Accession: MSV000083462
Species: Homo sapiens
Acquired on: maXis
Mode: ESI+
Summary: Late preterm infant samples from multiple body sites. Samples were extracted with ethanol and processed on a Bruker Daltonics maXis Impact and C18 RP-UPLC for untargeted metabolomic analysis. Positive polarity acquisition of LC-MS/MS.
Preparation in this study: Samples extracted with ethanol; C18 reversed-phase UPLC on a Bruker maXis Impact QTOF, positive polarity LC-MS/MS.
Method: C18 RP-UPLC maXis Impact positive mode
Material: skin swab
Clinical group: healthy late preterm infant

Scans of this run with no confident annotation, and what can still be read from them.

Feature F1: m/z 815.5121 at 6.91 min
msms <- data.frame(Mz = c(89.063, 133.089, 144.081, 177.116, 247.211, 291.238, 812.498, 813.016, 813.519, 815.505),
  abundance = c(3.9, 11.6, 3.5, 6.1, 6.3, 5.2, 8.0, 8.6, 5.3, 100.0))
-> Formula: undetermined. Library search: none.

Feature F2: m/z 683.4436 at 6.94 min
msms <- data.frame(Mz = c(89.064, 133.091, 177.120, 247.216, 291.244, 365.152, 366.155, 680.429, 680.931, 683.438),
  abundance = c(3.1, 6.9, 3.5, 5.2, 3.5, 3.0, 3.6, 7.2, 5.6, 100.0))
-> Tentative composition C35H64NaO11+. This scan alone may not settle the call.

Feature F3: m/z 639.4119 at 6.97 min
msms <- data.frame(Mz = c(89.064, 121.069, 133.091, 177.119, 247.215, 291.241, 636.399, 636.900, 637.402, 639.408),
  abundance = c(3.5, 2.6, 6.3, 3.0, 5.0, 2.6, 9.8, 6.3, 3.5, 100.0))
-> Tentative composition C33H60NaO10+. This scan alone may not settle the call.

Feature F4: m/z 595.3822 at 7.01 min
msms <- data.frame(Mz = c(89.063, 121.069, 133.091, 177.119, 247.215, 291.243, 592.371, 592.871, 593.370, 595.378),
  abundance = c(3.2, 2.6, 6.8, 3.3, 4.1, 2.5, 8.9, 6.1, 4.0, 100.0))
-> Tentative composition C31H56NaO9+. This scan alone may not settle the call.

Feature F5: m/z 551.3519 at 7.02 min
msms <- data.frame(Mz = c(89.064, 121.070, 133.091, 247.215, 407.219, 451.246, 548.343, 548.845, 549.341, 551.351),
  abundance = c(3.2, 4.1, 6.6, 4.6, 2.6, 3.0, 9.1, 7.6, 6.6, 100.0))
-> Tentative composition C29H52NaO8+. This ion alone may not settle the call.

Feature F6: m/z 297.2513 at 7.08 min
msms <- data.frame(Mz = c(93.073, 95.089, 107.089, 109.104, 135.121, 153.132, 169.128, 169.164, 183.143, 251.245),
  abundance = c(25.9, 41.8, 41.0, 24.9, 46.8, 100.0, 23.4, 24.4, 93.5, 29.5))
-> Precursor loses CH2O2 to 251.245. Formula: undetermined. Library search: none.

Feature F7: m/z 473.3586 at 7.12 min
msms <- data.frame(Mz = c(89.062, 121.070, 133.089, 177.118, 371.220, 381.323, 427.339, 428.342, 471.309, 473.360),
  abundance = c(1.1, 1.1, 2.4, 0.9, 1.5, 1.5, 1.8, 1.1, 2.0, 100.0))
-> Tentative composition C30H49O4+. This scan alone may not settle the call.

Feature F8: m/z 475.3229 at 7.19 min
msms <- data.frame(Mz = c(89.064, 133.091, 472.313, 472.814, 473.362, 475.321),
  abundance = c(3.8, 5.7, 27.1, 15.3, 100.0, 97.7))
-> Tentative composition C27H43N2O5+. This spectrum alone may not be enough to confirm it. Some main peaks are unassigned, so the spectrum may be mixed.

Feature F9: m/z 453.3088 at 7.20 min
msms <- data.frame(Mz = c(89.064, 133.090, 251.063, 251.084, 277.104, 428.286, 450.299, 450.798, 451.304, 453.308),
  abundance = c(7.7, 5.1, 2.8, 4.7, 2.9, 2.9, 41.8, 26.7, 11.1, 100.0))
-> Tentative composition C22H45O9+. This spectrum alone may not be enough to confirm it.

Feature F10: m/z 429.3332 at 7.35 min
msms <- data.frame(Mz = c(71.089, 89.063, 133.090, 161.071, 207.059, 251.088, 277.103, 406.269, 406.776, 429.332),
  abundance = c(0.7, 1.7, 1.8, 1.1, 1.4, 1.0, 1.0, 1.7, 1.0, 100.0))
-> Tentative composition C23H45N2O5+. This ion alone may not settle the call.

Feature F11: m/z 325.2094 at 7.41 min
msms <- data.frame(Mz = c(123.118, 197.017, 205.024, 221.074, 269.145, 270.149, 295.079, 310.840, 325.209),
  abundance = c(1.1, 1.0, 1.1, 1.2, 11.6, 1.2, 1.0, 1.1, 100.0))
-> Precursor loses C4H8 to 269.145. Fragments with one fitting formula: 123.118 C9H15+. Formula: undetermined. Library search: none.

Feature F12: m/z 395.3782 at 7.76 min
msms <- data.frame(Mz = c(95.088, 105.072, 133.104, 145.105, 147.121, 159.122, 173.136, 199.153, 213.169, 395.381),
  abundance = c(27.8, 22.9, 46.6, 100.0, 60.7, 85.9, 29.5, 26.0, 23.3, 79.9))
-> Formula: undetermined. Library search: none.

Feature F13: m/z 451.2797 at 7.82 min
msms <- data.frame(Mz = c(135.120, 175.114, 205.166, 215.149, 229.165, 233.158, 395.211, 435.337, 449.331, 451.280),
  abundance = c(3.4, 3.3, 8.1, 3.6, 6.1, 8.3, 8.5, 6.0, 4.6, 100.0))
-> Tentative composition C27H40NaO4+. This ion alone may not settle the call.

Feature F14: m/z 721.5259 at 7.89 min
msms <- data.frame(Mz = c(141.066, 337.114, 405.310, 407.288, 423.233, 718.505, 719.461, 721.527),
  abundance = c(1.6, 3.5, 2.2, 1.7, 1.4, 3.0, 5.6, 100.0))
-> Composition C40H74NaO9+; not identified further. This ion alone may not settle the call.

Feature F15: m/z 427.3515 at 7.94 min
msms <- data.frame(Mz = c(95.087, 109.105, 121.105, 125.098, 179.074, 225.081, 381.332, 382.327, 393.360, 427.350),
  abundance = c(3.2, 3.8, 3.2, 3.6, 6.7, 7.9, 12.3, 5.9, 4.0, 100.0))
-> Precursor loses CH3NO to 382.327. Fragments with one fitting formula: 95.087 C7H11+. Formula: undetermined. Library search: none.
